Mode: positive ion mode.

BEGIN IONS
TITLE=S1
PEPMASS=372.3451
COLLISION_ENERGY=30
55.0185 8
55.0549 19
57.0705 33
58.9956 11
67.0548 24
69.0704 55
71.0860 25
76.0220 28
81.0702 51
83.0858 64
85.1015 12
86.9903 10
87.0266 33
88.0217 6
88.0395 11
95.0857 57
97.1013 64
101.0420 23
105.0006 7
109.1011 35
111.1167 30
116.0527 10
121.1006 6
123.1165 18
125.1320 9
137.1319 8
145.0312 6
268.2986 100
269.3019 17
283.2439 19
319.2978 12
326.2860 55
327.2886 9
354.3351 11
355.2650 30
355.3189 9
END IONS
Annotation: The ion is C22H46NO3+. The spectrum may be mixed. RT = 12.5 min.
Fragment ions: 354.3351 C22H44NO2+; 137.1319 C10H17+; 125.1320 C9H17+; 123.1165 C9H15+; 121.1006 C9H13+; 111.1167 C8H15+; 109.1011 C8H13+; 97.1013 C7H13+; 95.0857 C7H11+; 88.0395 C3H6NO2+; 85.1015 C6H13+; 83.0858 C6H11+; 81.0702 C6H9+; 71.0860 C5H11+; 69.0704 C5H9+; 67.0548 C5H7+; 57.0705 C4H9+; 55.0549 C4H7+; 55.0185 C3H3O+

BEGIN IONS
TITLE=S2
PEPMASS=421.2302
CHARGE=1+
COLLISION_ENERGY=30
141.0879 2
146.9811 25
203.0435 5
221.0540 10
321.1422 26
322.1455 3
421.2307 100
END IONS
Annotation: Ion C18H39NaO7P+, likely [M+Na]+ of C18H39O7P; structure open. Likely class: Organic phosphoric acids and derivatives. RT = 12.4 min.
Possible structures for C18H39O7P [M+Na]+ (probability): Tri(butoxyethyl)phosphate, CCCCOCCOP(=O)(OCCOCCCC)OCCOCCCC, p=0.17; something else, p=0.83
Fragment ions: 421.2307 C18H39NaO7P+ precursor; 221.0540 C6H15NaO5P+; 203.0435 C6H13NaO4P+; 146.9811 C2H5NaO4P+; 141.0879 C6H14NaO2+

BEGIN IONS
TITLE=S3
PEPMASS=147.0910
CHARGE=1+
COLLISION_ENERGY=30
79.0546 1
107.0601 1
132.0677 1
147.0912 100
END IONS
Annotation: Ion C9H11N2+, likely [M+H]+ of C9H10N2; structure open. RT = 12.3 min.
Possible structures for C9H10N2 [M+H]+ (probability): Dimethylbenzimidazole, Cc1cc2nc[nH]c2cc1C, p=0.38; 9-methyl-6H-pyrido[1,2-a]pyrimidine, CC1=C2N=CC=CN2CC=C1, p=0.06; 2,6-dimethyl-1H-benzimidazole, Cc1ccc2nc(C)[nH]c2c1, p=0.05; something else, p=0.51
Fragment ions: 147.0912 C9H11N2+ precursor; 132.0677 C8H8N2+•; 107.0601 C6H7N2+; 79.0546 C6H7+

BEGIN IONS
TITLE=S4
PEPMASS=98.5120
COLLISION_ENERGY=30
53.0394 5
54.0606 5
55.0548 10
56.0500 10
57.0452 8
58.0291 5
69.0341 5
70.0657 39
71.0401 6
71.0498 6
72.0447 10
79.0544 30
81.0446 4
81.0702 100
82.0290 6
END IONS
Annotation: No annotation. RT = 12.4 min

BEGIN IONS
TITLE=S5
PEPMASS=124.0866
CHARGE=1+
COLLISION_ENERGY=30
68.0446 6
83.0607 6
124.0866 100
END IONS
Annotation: The ion is C6H10N3+. This scan alone may not settle the call. RT = 12.4 min

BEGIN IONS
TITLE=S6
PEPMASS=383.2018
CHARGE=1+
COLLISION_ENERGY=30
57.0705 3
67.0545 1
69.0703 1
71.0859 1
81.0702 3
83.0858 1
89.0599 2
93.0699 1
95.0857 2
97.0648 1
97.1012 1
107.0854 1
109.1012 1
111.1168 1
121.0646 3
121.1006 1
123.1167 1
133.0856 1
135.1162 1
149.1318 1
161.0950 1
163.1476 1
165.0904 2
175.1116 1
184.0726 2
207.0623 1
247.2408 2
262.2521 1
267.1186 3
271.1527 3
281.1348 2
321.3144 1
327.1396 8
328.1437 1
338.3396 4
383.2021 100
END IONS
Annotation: The ion is C18H32NaO7+. Likely class: Carboxylic acids and derivatives. This scan alone may not settle the call. RT = 12.5 min.
Fragment ions: 383.2021 C18H32NaO7+ precursor; 281.1348 C13H22NaO5+; 207.0623 C9H12NaO4+; 184.0726 C9H12O4+•; 175.1116 C12H15O+; 165.0904 C10H13O2+; 163.1476 C12H19+; 161.0950 C11H13O+; 149.1318 C11H17+; 135.1162 C10H15+; 133.0856 C6H13O3+; 123.1167 C9H15+; 121.1006 C9H13+; 121.0646 C8H9O+; 111.1168 C8H15+; 109.1012 C8H13+; 107.0854 C8H11+; 97.1012 C7H13+; 97.0648 C6H9O+; 95.0857 C7H11+; 93.0699 C7H9+; 89.0599 C4H9O2+; 83.0858 C6H11+; 81.0702 C6H9+; 71.0859 C5H11+; 69.0703 C5H9+; 67.0545 C5H7+; 57.0705 C4H9+

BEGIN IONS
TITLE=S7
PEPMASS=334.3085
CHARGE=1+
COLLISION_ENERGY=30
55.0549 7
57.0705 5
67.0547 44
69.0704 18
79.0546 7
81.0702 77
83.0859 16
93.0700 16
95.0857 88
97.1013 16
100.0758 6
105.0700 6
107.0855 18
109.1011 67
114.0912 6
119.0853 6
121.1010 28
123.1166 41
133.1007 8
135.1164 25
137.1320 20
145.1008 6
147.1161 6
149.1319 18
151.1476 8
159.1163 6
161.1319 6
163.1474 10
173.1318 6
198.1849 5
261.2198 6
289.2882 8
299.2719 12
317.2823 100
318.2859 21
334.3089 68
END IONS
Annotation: The ion is C22H40NO+. Likely class: Fatty Acyls. RT = 12.3 min.
Fragment ions: 334.3089 C22H40NO+ precursor; 289.2882 C21H37+; 198.1849 C12H24NO+; 173.1318 C13H17+; 163.1474 C12H19+; 161.1319 C12H17+; 159.1163 C12H15+; 151.1476 C11H19+; 149.1319 C11H17+; 147.1161 C11H15+; 145.1008 C11H13+; 137.1320 C10H17+; 135.1164 C10H15+; 133.1007 C10H13+; 123.1166 C9H15+; 121.1010 C9H13+; 119.0853 C9H11+; 114.0912 C6H12NO+; 109.1011 C8H13+; 107.0855 C8H11+; 105.0700 C8H9+; 100.0758 C5H10NO+; 97.1013 C7H13+; 95.0857 C7H11+; 93.0700 C7H9+; 83.0859 C6H11+; 81.0702 C6H9+; 79.0546 C6H7+; 69.0704 C5H9+; 67.0547 C5H7+; 57.0705 C4H9+; 55.0549 C4H7+

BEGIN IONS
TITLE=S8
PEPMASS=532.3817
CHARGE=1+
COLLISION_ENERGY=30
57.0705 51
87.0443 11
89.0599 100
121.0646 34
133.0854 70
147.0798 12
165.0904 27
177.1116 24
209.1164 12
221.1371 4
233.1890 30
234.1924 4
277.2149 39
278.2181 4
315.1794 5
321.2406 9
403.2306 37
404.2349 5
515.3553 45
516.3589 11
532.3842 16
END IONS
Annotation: [M+NH4]+ of C28H50O8, probably CC(C)(C)CC(C)(C)c1ccc(OCCOCCOCCOCCOCCOCCOCCO)cc1. Likely class: Benzene and substituted derivatives. RT = 12.4 min.
Possible structures for C28H50O8 [M+NH4]+ (probability): CC(C)(C)CC(C)(C)c1ccc(OCCOCCOCCOCCOCCOCCOCCO)cc1, p=0.74; something else, p=0.26
Fragment ions: 532.3842 C28H54NO8+ precursor; 315.1794 C16H27O6+; 233.1890 C16H25O+ from *CCOc1ccc(C(C)(C)CC(C)(C)C)cc1; 209.1164 C12H17O3+; 165.0904 C10H13O2+; 147.0798 C10H11O+; 121.0646 C8H9O+; 87.0443 C4H7O2+; 57.0705 C4H9+ from *C(C)(C)C

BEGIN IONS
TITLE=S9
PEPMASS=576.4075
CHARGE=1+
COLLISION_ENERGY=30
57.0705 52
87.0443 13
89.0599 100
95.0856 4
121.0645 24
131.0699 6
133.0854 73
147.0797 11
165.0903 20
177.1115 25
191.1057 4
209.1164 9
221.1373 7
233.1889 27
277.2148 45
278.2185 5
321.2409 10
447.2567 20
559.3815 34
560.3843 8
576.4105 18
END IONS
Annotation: Tentatively Anapoe-X-114, CC(C)(C)CC(C)(C)c1ccc(OCCOCCOCCOCCOCCOCCOCCOCCO)cc1 (C30H54O9, [M+NH4]+). RT = 12.4 min.
Possible structures for C30H54O9 [M+NH4]+ (probability): Anapoe-X-114, CC(C)(C)CC(C)(C)c1ccc(OCCOCCOCCOCCOCCOCCOCCOCCO)cc1, p=0.54; CCCCCCCCc1ccc(OCCOCCOCCOCCOCCOCCOCCOCCO)cc1, p=0.11; something else, p=0.35
Fragment ions: 576.4105 C30H58NO9+ precursor; 233.1889 C16H25O+; 221.1373 C10H21O5+; 209.1164 C12H17O3+; 191.1057 C12H15O2+; 177.1115 C8H17O4+; 165.0903 C10H13O2+; 147.0797 C10H11O+; 133.0854 C6H13O3+; 131.0699 C6H11O3+; 121.0645 C8H9O+; 95.0856 C7H11+; 89.0599 C4H9O2+; 87.0443 C4H7O2+; 57.0705 C4H9+

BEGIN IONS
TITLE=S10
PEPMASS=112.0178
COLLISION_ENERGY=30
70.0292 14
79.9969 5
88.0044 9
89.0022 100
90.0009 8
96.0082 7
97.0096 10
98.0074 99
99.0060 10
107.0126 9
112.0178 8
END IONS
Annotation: Not annotated. RT = 12.3 min

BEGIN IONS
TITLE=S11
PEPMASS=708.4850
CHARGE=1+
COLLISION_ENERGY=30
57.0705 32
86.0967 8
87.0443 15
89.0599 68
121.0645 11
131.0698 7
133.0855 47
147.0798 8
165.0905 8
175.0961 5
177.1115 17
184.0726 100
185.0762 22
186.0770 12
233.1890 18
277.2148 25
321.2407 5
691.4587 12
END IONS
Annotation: Low-mass fragments fit 133.0855 C6H13O3+, 131.0698 C6H11O3+, 121.0645 C8H9O+, 89.0599 C4H9O2+, 87.0443 C4H7O2+, 86.0967 C5H12N+. Often a marker: 133.0855 (polyethylene glycol unit), 89.0599 (polyethylene glycol unit); isomers are possible. RT = 12.4 min

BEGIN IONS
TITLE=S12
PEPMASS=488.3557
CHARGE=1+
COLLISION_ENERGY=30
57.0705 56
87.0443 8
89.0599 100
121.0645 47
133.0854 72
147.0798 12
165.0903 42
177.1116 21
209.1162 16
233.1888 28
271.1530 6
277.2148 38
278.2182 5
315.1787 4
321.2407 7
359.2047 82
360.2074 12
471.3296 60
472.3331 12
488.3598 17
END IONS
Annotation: [M+NH4]+ of C26H46O7, probably CC(C)(C)CC(C)(C)c1ccc(OCCOCCOCCOCCOCCOCCO)cc1. Likely class: Benzene and substituted derivatives. RT = 12.5 min.
Possible structures for C26H46O7 [M+NH4]+ (probability): CC(C)(C)CC(C)(C)c1ccc(OCCOCCOCCOCCOCCOCCO)cc1, p=0.78; something else, p=0.22
Fragment ions: 488.3598 C26H50NO7+ precursor; 471.3296 C26H47O7+; 271.1530 C14H23O5+; 209.1162 C12H17O3+; 165.0903 C10H13O2+; 147.0798 C10H11O+; 121.0645 C8H9O+; 87.0443 C4H7O2+; 57.0705 C4H9+ from *C(C)(C)C

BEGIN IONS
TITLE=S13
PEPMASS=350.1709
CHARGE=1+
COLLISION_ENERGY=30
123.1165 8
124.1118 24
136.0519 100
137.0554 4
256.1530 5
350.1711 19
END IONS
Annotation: Low-mass fragments fit 124.1118 C8H14N+, 123.1165 C9H15+. RT = 12.3 min

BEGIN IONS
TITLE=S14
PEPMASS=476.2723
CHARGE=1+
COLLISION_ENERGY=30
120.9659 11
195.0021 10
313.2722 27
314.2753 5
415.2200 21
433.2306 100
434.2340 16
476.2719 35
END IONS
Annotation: Tentatively the lipid LPE 16:0 (C21H44NO7P, [M+Na]+). RT = 12.4 min

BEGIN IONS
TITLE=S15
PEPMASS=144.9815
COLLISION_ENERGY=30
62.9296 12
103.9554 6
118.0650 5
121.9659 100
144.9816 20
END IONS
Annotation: Likely inorganic or metal-containing ion. RT = 12.3 min

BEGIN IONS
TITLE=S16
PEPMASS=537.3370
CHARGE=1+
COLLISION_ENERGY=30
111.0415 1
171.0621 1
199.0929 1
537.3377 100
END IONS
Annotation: Best ion formula, uncertain: C28H50NaO8+. RT = 12.4 min.
Fragment ions: 537.3377 C28H50NaO8+ precursor; 171.0621 C6H12NaO4+; 111.0415 C4H8NaO2+

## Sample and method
Organism: Homo sapiens
Sample: method: positive mode, HSS T3 reversed phase; material: colorectal cancer cells; time: 72 h pyruvate deprivation; strain: RKO; treatment: nicotinamide 10 mM for 6 h, then pyruvate deprivation; sample source: cell
Data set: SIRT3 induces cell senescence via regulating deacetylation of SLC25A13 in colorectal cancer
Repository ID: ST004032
